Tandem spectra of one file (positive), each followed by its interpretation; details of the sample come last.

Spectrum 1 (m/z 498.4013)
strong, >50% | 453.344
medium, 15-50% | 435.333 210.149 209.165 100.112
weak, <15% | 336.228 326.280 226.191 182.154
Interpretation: Ion formula probably C25H56NO8+. The call may need more than this one scan. Estimated probability 0.50. Observed at 286 s.
Candidates for C25H52O8 [M+NH4]+, with the chance of each: CCCCCCCCCCCOCCOCCOCCOCCOCCOCCOCCO, p=0.29 | not listed, p=0.71

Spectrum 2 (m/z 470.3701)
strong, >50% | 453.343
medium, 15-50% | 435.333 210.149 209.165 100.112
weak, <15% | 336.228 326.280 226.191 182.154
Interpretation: Fragment formulas: 453.343 C24H45N4O4+, 435.333 C24H43N4O3+, 209.165 C12H21N2O+. [M+NH4]+ of C24H44N4O4; best candidate, uncertain: O=C1CCCCC(=O)NCCCCCCNC(=O)CCCCC(=O)NCCCCCCN1. Class: Lactams. Estimated probability 0.68. Observed at 287 s.
Candidates for C24H44N4O4 [M+NH4]+, with the chance of each: O=C1CCCCC(=O)NCCCCCCNC(=O)CCCCC(=O)NCCCCCCN1, p=0.68 | not listed, p=0.32

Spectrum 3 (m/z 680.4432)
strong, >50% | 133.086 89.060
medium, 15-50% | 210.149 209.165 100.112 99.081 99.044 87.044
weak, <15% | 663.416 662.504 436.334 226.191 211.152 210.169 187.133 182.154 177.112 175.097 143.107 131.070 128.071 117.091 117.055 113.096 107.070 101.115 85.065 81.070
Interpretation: The ion is C30H66NO15+. A better scan would help confirm this. Estimated probability 0.96. Observed at 336 s.

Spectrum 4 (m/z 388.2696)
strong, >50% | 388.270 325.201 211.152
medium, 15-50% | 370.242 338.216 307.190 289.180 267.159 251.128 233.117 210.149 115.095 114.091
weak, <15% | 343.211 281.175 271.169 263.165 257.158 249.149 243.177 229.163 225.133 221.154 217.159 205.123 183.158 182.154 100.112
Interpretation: Ion formula probably C20H38NO6+. A better scan would help confirm this. Observed at 332 s.

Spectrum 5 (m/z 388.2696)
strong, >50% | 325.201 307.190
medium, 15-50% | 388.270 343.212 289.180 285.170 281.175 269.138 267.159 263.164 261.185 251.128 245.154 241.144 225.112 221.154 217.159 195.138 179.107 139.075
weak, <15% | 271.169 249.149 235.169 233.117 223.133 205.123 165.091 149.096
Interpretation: Main product ions: 325.201 C18H29O5+, 307.190 C18H27O4+, 289.180 C18H25O3+. Ion formula probably C20H38NO6+. Estimated probability 0.76. Observed at 344 s.

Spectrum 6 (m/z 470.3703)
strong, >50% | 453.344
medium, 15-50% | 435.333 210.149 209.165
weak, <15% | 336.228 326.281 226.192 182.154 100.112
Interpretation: Main product ions: 453.344 C24H45N4O4+, 435.333 C24H43N4O3+, 210.149 C12H20NO2+, 209.165 C12H21N2O+. [M+NH4]+ of C24H44N4O4; best candidate, uncertain: O=C1CCCCC(=O)NCCCCCCNC(=O)CCCCC(=O)NCCCCCCN1. Class: Lactams. Estimated probability 0.68. Observed at 293 s.
Candidates for C24H44N4O4 [M+NH4]+, with the chance of each: O=C1CCCCC(=O)NCCCCCCNC(=O)CCCCC(=O)NCCCCCCN1, p=0.68 | not listed, p=0.32

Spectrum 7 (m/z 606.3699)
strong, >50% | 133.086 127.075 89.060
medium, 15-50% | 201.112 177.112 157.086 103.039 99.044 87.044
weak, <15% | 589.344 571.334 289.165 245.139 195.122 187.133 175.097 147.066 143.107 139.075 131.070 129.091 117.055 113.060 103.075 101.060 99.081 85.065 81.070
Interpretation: Assigned ions: 133.086 C6H13O3+, 127.075 C7H11O2+, 89.060 C4H9O2+, 87.044 C4H7O2+. Likely formula C26H52O14 ([M+NH4]+, ion C26H56NO14+). Estimated probability 0.89. Observed at 324 s.

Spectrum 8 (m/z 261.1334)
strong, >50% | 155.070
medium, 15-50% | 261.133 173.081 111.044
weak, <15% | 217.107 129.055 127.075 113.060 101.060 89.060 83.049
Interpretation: Reads as magnesium adduct ion (MgC12H19N3O2+). Estimated probability 0.65. Observed at 309 s.

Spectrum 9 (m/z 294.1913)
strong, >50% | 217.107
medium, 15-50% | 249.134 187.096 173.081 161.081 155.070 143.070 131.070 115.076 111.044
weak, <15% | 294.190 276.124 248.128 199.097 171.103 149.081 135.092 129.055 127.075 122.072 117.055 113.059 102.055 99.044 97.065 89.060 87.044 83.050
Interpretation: Fragments: 249.134 C11H21O6+, 217.107 C10H17O5+, 161.081 C7H13O4+, 143.070 C7H11O3+, 115.076 C6H11O2+, 111.044 C6H7O2+. Likely formula C13H24O6 ([M+NH4]+, ion C13H28NO6+). Estimated probability 0.80. Observed at 300 s.

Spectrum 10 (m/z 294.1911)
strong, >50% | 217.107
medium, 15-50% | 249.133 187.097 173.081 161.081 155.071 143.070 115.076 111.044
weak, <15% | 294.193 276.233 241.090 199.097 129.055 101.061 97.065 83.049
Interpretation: Likely formula C13H24O6 ([M+NH4]+, ion C13H28NO6+). Estimated probability 0.81. Observed at 294 s.

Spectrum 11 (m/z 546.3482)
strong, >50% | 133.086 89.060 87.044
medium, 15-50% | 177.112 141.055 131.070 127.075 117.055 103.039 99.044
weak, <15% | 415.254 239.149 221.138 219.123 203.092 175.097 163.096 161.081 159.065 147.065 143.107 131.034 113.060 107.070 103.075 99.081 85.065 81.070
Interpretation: Main product ions: 177.112 C8H17O4+, 133.086 C6H13O3+, 127.075 C7H11O2+, 99.044 C5H7O2+, 89.060 C4H9O2+, 87.044 C4H7O2+. Likely formula C24H48O12 ([M+NH4]+, ion C24H52NO12+). Estimated probability 0.86. Observed at 328 s.
Candidates, with the chance of each: C=COCCOCCOCCOCCOCCOCCOCCOCCOCCOCCOCCO as [M+NH4]+, p=0.24 | C1COCCOCCOCCOCCOCCOCCOCCOCCOCCOCCOCCO1 as [M+NH4]+, p=0.07 | NCCOCCOCCOCCOCCOCCOCCOCCOCCOCCOCCOCCO as [M+H]+, p=0.05 | C=CCOCC(O)COCCOCCOCCOCCOCCOCCOCCOCCOCCO as [M+NH4]+ (in silico), p=0.03 | not listed, p=0.61

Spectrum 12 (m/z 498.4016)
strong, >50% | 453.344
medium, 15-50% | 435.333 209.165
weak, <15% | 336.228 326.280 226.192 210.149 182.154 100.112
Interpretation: Ion formula probably C25H56NO8+. The call may need more than this one scan. Estimated probability 0.50. Observed at 299 s.
Candidates for C25H52O8 [M+NH4]+, with the chance of each: CCCCCCCCCCCOCCOCCOCCOCCOCCOCCOCCO, p=0.29 | not listed, p=0.71

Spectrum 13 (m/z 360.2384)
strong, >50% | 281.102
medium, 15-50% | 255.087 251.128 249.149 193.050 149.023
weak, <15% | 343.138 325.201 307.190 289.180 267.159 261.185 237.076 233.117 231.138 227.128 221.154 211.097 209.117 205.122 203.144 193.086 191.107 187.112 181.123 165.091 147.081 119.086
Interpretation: Reads as calcium adduct ion (CaC13H37N4O3Na+). Estimated probability 0.61. Observed at 319 s.

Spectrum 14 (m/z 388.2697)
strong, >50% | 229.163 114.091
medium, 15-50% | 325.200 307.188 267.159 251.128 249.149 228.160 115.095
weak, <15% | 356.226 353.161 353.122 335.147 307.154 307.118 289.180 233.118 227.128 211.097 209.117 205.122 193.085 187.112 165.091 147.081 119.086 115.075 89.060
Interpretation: Ion formula probably C20H38NO6+. A better scan would help confirm this. Observed at 319 s.

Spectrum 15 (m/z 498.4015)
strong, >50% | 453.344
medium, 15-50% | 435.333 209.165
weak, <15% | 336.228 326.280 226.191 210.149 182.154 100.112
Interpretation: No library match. No formula scored well. Mass differences fit C2H7N to 453.344. By mass alone: 100.112 C6H14N+. Observed at 292 s.

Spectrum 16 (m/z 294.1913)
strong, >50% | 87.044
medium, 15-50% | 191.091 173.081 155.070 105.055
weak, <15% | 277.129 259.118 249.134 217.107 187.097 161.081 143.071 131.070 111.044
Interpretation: Peaks explained: 155.070 C8H11O3+, 87.044 C4H7O2+. Likely formula C13H24O6 ([M+NH4]+, ion C13H28NO6+). Estimated probability 0.86. Observed at 305 s.

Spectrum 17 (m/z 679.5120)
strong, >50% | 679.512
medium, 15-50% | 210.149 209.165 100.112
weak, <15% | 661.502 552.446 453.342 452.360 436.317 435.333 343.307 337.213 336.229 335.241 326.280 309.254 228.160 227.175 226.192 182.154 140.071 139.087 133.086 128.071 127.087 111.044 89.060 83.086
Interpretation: Assigned ions: 210.149 C12H20NO2+, 209.165 C12H21N2O+. Tentatively O=C1CCCCC(=O)NCCCCCCNC(=O)CCCCC(=O)NCCCCCCNC(=O)CCCCC(=O)NCCCCCCN1 or a related isomer (C36H66N6O6, [M+H]+). Estimated probability 0.51. Observed at 332 s.
Candidates for C36H66N6O6 [M+H]+, with the chance of each: O=C1CCCCC(=O)NCCCCCCNC(=O)CCCCC(=O)NCCCCCCNC(=O)CCCCC(=O)NCCCCCCN1, p=0.35 | not listed, p=0.65

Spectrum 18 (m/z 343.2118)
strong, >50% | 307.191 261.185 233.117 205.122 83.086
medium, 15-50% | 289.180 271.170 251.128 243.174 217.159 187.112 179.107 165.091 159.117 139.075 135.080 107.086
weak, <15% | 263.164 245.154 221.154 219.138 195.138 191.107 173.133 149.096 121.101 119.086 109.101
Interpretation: Fragments: 307.191 C18H27O4+, 83.086 C6H11+. Likely formula C18H30O6 ([M+H]+, ion C18H31O6+). Estimated probability 0.87. Observed at 345 s.

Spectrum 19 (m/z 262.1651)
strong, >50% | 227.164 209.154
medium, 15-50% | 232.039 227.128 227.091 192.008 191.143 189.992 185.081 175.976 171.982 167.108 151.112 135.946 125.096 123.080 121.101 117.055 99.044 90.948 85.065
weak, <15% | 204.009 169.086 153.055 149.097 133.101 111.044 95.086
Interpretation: The ion is C12H24NO5+. A better scan would help confirm this. Some main peaks are unassigned, so the spectrum may be mixed. Observed at 299 s.

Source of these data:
Source given for the study: environmental samples
Mass spectrometer: Q Exactive
Material: reef water dissolved organic matter
Setting: coral reef
Title: Moorea2021 Diel PearlJam Recharge
